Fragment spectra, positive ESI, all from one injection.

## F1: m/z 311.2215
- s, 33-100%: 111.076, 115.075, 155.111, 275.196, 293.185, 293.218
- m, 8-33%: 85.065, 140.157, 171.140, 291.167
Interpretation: Small ions: 171.140 C10H19O2+. Observed at 8.3 min.

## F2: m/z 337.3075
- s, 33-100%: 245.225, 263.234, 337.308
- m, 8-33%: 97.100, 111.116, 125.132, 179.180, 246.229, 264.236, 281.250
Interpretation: Composition C22H41O2+; not identified further. Much of the strong signal is not assigned to this ion. Observed at 7.9 min.

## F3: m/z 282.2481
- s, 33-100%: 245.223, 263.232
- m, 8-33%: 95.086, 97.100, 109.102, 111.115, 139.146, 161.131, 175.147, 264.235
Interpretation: Ion formula probably C18H33O2+. What was isolated is the M+1 isotope of that ion. Observed at 6.2 min.

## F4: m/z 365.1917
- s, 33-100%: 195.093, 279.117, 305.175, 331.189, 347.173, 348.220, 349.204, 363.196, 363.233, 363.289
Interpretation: No annotation. Observed at 5.0 min.

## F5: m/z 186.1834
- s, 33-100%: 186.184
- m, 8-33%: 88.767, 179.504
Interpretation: Ion formula probably C11H24NO+. This scan alone may not settle the call. Observed at 8.1 min.

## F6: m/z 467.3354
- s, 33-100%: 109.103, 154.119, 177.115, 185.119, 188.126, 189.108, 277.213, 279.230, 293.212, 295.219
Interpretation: Not annotated. Observed at 7.4 min.

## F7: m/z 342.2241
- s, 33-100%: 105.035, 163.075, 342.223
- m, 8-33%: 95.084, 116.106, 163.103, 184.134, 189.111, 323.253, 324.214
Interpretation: Mass differences fit H2O to 324.214. Observed at 5.8 min.

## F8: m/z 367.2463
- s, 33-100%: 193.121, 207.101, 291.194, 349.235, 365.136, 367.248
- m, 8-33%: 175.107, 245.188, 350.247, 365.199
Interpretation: Ion formula probably C21H35O5+. Observed at 5.5 min.
Peak formulas, by exact mass: 367.248 C21H35O5+ precursor; 349.235 C21H33O4+ (loss of H2O); 291.194 C18H27O3+ (loss of C3H8O2); 245.188 C17H25O+; 207.101 C12H15O3+; 193.121 C12H17O2+

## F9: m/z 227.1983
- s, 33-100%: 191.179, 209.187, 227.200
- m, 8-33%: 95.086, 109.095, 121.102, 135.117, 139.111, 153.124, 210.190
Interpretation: Composition C14H27O2+; not identified further. This scan alone may not settle the call. Observed at 5.3 min.

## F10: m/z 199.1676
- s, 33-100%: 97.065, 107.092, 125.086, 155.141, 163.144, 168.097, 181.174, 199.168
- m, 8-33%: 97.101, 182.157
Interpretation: Composition C12H23O2+; not identified further. This scan alone may not settle the call. Much of the strong signal is not assigned to this ion. Observed at 4.9 min.

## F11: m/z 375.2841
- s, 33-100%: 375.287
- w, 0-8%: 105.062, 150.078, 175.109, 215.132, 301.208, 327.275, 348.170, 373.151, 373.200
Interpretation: Ion formula probably C22H40NaO3+. Another ion of the same compound would help confirm this. Observed at 8.3 min.

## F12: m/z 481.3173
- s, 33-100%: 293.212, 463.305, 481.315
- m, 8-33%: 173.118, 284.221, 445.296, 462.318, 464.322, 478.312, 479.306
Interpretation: Mass differences fit H2O to 463.305, 2 H2O to 445.296. Observed at 5.6 min.

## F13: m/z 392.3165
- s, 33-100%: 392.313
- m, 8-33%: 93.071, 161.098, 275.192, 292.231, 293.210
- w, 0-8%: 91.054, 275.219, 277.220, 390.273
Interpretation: Small ions: 93.071 C7H9+. Observed at 7.2 min.

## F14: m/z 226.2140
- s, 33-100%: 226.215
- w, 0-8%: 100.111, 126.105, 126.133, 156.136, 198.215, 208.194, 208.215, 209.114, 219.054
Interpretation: Ion formula probably C14H28NO+. This scan alone may not settle the call. Observed at 6.4 min.

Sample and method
Organism or sample type: Homo sapiens
Mass spectrometer: maXis
Run details: extract: 80% methanol; clinical group: deceased; material: skin swab; method: reverse phase C18, positive ESI, maXis II; treatment: decomposition of donor body outdoors
Project: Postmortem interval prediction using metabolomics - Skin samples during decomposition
